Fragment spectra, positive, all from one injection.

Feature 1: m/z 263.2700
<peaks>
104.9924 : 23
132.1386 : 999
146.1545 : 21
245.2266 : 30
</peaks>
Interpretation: Best ion formula, uncertain: C14H35N2O2+. Estimated probability 0.74. Eluted at 28.9 min.
Peak assignments: 132.1386 = C7H18NO+

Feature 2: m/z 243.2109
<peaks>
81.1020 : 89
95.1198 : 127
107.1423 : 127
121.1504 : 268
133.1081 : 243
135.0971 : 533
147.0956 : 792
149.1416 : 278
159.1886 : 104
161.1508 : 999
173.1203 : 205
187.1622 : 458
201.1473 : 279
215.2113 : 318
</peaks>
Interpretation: Ion formula C18H27+; adduct and structure open. A better scan would help confirm this. Some main peaks are unassigned, so the spectrum may be mixed. Eluted at 29.3 min.

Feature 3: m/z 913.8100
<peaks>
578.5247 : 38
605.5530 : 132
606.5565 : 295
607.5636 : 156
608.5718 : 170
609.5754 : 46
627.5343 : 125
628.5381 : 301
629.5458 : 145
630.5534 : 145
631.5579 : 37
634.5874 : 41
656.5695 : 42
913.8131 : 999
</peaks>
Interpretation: Best ion formula, uncertain: C57H108NaO6+. Eluted at 29.5 min.

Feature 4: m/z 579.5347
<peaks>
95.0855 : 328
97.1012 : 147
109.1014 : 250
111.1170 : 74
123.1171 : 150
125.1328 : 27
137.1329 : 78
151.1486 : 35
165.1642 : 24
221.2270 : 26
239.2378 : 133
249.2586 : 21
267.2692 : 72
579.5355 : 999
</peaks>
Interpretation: Best ion formula, uncertain: C37H71O4+. Eluted at 28.8 min.
Peak assignments: 95.0855 = C7H11+; 97.1012 = C7H13+; 109.1014 = C8H13+; 111.1170 = C8H15+; 123.1171 = C9H15+; 125.1328 = C9H17+; 137.1329 = C10H17+; 151.1486 = C11H19+; 165.1642 = C12H21+; 221.2270 = C16H29+; 239.2378 = C16H31O+; 249.2586 = C18H33+; 267.2692 = C18H35O+; 579.5355 = precursor

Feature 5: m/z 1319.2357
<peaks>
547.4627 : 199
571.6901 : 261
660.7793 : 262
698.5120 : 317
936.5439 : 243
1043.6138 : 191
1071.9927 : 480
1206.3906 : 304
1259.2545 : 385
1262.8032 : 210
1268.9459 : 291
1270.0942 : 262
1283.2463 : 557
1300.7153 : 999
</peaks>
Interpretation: Ion formula C90H160NO4+; adduct and structure open. This ion alone may not settle the call. Eluted at 29.2 min.

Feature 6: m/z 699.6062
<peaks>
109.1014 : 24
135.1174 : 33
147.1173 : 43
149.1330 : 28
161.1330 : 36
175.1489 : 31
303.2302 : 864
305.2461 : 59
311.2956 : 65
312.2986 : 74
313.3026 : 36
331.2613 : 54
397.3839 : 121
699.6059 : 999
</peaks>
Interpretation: [M+Na]+ of C47H80O2; a weak lead is SE 29:1/18:2, CCCCCC=CCC=CCCCCCCCC(=O)OC1CCC2(C)C(=CCC3C2CCC2(C)C(C(C)CCC(CC)C(C)C)CCC32)C1 or something close to it. Class: Steroids and steroid derivatives. Estimated probability 0.59. Eluted at 29.2 min.
Chance of each structure for C47H80O2 [M+Na]+: SE 29:1/18:2, CCCCCC=CCC=CCCCCCCCC(=O)OC1CCC2(C)C(=CCC3C2CCC2(C)C(C(C)CCC(CC)C(C)C)CCC32)C1, p=0.59; CCCCCC1CC1CC1CC1CCCCCCCC(=O)OC1CCC2(C)C(=CCC3C2CCC2(C)C(C(C)CCCC(C)C)CCC32)C1, p=0.04; something else, p=0.37
Peak assignments: 147.1173 = C11H15+; 161.1330 = C12H17+; 303.2302 = C18H32NaO2+; 305.2461 = C18H34NaO2+; 311.2956 = C20H39O2+; 331.2613 = C20H36NaO2+; 397.3839 = C29H49+; 699.6059 = precursor

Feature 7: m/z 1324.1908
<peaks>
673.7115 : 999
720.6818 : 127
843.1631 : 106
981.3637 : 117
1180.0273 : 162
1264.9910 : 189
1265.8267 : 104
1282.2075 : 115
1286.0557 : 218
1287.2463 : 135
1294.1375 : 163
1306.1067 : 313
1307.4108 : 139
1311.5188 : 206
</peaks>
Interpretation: Best ion formula, uncertain: C90H156NaO4+. This ion alone may not settle the call. Eluted at 29.3 min.

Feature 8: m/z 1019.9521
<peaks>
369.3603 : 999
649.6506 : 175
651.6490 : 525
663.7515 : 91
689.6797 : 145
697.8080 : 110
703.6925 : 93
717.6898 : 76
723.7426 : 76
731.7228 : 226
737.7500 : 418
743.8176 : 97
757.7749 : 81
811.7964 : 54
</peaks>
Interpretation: Best ion formula, uncertain: C72H123O2+. A better scan would help confirm this. Some main peaks are unassigned, so the spectrum may be mixed. Eluted at 29.3 min.

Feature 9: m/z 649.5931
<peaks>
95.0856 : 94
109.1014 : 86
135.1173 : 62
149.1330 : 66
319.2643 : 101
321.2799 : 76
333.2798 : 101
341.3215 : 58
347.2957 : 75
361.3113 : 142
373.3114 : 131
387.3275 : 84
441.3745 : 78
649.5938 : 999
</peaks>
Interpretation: Tentatively the lipid CE 18:2 (C45H76O2, [M+H]+). Estimated probability 0.51. Eluted at 28.6 min.
Peak assignments: 95.0856 = C7H11+; 109.1014 = C8H13+; 135.1173 = C10H15+; 149.1330 = C11H17+; 319.2643 = C21H35O2+; 321.2799 = C21H37O2+; 333.2798 = C22H37O2+; 341.3215 = C25H41+; 347.2957 = C23H39O2+; 361.3113 = C24H41O2+; 373.3114 = C25H41O2+; 387.3275 = C26H43O2+; 441.3745 = C30H49O2+; 649.5938 = precursor

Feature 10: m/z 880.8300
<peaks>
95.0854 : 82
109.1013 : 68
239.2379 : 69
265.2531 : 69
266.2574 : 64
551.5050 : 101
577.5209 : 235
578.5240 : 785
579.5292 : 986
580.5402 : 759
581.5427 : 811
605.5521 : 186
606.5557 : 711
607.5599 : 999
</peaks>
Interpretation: Best ion formula, uncertain: C55H108NO6+. The selected precursor is its M+2 isotope peak. Eluted at 28.9 min.

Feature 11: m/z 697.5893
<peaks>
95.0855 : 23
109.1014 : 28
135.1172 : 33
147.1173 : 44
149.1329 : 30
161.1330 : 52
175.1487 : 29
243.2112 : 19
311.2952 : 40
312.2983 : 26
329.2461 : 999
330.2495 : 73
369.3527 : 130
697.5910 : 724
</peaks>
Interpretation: Likely formula C47H78O2 ([M+Na]+, ion C47H78NaO2+). Class: Steroids and steroid derivatives. Estimated probability 0.95. Eluted at 28.7 min.
Peak assignments: 147.1173 = C11H15+; 161.1330 = C12H17+; 329.2461 = C20H34NaO2+; 369.3527 = C27H45+; 697.5910 = precursor

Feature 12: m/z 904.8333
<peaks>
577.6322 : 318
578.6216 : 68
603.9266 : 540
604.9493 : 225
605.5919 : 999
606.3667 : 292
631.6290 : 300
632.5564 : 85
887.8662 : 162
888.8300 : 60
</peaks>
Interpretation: Ion formula C57H110NO6+; adduct and structure open. A better scan would help confirm this. Eluted at 28.7 min.

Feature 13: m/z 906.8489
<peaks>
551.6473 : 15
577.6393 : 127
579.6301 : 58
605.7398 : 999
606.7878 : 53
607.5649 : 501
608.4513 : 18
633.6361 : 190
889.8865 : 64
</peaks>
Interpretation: Best ion formula, uncertain: C57H112NO6+. Eluted at 29.4 min.

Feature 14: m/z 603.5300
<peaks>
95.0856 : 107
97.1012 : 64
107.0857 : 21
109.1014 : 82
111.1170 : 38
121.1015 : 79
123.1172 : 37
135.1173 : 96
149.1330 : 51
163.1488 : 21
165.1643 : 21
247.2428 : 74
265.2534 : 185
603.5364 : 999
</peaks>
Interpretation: Fragments with one fitting formula: 165.1643 C12H21+, 163.1488 C12H19+, 149.1330 C11H17+, 135.1173 C10H15+, 123.1172 C9H15+, 121.1015 C9H13+, 111.1170 C8H15+, 109.1014 C8H13+, 107.0857 C8H11+, 97.1012 C7H13+, 95.0856 C7H11+. Eluted at 28.8 min.

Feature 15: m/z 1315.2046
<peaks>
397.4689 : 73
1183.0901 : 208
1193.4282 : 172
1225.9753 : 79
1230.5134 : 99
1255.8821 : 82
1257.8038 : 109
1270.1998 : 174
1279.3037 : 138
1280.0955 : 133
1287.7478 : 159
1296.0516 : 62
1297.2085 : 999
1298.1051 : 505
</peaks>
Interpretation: Best ion formula, uncertain: C90H156NO4+. This ion alone may not settle the call. Eluted at 28.6 min.

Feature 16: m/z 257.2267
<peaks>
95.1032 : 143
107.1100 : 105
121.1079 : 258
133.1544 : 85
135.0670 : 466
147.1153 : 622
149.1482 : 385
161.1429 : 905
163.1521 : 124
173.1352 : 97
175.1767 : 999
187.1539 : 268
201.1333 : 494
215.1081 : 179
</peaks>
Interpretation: Ion formula C19H29+; adduct and structure open. A better scan would help confirm this. Some main peaks are unassigned, so the spectrum may be mixed. Eluted at 29.3 min.

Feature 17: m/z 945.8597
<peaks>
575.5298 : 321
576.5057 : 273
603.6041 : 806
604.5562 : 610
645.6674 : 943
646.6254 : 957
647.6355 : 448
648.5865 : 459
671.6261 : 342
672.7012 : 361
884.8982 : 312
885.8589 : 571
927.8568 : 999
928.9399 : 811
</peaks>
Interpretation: Best ion formula, uncertain: C59H113N2O6+. This ion alone may not settle the call. Eluted at 28.9 min.

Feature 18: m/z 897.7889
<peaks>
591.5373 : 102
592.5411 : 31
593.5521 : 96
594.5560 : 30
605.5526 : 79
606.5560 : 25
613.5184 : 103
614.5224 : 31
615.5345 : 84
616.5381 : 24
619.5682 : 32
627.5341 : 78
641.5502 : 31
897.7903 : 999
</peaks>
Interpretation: Likely formula C56H106O6 ([M+Na]+, ion C56H106NaO6+). Class: Glycerolipids. Estimated probability 0.82. Eluted at 29.1 min.
Peak assignments: 591.5373 = C38H71O4+; 613.5184 = C38H70NaO4+; 627.5341 = C39H72NaO4+; 641.5502 = C40H74NaO4+; 897.7903 = precursor

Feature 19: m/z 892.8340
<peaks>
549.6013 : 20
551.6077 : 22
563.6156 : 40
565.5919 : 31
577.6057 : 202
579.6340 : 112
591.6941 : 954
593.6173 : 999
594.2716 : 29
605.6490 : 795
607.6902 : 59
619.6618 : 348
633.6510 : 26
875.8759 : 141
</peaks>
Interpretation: Best ion formula, uncertain: C56H110NO6+. Eluted at 29.2 min.

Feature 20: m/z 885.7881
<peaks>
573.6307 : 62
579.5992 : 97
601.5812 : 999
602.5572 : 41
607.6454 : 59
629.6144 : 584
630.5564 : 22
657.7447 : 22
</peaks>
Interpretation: Likely formula C55H106O6 ([M+Na]+, ion C55H106NaO6+). Class: Glycerolipids. A better scan would help confirm this. Estimated probability 0.92. Eluted at 29.6 min.
Peak assignments: 601.5812 = C37H77O5+

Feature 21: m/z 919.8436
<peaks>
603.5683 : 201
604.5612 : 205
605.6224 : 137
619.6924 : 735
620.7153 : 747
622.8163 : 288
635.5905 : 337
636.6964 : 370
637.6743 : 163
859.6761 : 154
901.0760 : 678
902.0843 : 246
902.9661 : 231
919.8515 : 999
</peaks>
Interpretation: Best ion formula, uncertain: C57H111N2O6+. This ion alone may not settle the call. Eluted at 28.8 min.

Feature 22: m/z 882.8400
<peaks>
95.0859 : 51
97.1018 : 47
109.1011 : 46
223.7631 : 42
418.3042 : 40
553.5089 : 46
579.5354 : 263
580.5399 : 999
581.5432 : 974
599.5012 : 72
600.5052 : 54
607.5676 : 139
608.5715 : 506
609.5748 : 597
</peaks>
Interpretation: Ion formula C55H110NO6+; adduct and structure open. The selected precursor is its M+2 isotope peak. Eluted at 29.5 min.

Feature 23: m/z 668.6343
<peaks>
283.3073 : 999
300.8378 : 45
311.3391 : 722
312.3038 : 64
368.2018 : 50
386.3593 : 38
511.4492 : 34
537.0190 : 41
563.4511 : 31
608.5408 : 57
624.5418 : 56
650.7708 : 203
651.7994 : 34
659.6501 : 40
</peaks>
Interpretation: Best ion formula, uncertain: C45H82NO2+. A better scan would help confirm this. Some main peaks are unassigned, so the spectrum may be mixed. Eluted at 29.4 min.

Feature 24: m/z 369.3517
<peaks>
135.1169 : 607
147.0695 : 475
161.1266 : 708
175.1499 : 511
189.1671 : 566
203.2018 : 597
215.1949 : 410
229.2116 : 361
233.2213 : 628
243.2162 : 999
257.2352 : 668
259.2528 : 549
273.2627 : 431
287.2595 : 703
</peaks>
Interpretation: Best ion formula, uncertain: C27H45+. A better scan would help confirm this. Some main peaks are unassigned, so the spectrum may be mixed. Eluted at 29.3 min.

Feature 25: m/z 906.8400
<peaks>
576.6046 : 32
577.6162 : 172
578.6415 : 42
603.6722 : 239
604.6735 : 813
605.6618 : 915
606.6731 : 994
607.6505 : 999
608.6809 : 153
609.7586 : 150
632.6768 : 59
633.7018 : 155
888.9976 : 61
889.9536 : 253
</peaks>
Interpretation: Best ion formula, uncertain: C57H110NO6+. The selected precursor is its M+2 isotope peak. Eluted at 28.8 min.

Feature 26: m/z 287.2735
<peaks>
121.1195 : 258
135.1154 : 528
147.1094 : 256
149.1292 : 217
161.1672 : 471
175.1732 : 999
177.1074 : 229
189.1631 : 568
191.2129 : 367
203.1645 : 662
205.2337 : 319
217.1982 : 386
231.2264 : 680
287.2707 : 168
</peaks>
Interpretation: Ion formula C21H35+; adduct and structure open. A better scan would help confirm this. Some main peaks are unassigned, so the spectrum may be mixed. Eluted at 29.3 min.

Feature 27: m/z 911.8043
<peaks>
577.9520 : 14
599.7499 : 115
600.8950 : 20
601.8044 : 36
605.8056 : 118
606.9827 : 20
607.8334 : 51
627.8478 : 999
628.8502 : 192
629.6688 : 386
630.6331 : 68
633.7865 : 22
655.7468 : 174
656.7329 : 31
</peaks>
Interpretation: Ion formula C57H108NaO6+; adduct and structure open. A better scan would help confirm this. Eluted at 29.4 min.

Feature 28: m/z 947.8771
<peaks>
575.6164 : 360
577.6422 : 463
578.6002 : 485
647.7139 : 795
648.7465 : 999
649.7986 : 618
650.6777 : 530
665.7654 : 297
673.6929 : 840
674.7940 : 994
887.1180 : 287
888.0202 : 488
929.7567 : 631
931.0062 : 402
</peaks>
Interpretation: Best ion formula, uncertain: C59H115N2O6+. A better scan would help confirm this. Eluted at 29.5 min.

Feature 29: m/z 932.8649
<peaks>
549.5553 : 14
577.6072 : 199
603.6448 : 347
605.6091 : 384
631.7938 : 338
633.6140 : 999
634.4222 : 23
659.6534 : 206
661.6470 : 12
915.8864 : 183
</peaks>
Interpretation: Best ion formula, uncertain: C59H114NO6+. Eluted at 29.4 min.

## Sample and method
MS platform: LTQ Velos ETD
Method: LC-MS/MS lipidomics, positive mode
Run type: pooled QC
Title: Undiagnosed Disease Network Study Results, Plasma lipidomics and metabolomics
